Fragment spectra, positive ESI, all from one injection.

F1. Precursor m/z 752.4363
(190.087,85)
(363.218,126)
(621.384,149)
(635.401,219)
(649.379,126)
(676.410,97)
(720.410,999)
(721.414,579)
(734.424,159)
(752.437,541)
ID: Precursor loses H2O to 734.424, CH4O to 720.410. Ranked ion formulas (unconfirmed): C43H62NO10+ (score 0.35, explains 97%). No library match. tR 1.9 min.

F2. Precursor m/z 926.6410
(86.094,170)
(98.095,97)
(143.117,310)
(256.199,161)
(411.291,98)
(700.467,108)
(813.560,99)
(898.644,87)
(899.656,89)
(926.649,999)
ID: Precursor loses CO to 898.644. Low-mass fragments fit 98.095 C6H12N+. Formula: undetermined. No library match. tR 2.1 min.

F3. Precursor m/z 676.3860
(140.072,20)
(351.802,6)
(367.197,25)
(445.134,11)
(467.229,16) <C24H35O9+>
(579.622,6)
(632.375,10)
(658.405,7)
(670.380,14)
(676.388,999) <C32H55N5NaO9+ (precursor)>
ID: Best ion formula, uncertain: C32H55N5NaO9+. Another ion of the same compound would help confirm this. Confidence 0.71. tR 2.2 min.

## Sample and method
Sample origin: Antarctic bacteria
Instrument: Agilent QTOF
Study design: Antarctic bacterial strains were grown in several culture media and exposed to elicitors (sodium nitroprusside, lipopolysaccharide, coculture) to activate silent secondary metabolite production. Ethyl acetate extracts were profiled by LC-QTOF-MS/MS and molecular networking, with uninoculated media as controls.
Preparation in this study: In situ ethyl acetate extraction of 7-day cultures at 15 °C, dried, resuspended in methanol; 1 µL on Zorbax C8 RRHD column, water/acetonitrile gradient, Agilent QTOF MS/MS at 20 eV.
Treatment: sodium nitroprusside (SNP)
Medium: CGA
Data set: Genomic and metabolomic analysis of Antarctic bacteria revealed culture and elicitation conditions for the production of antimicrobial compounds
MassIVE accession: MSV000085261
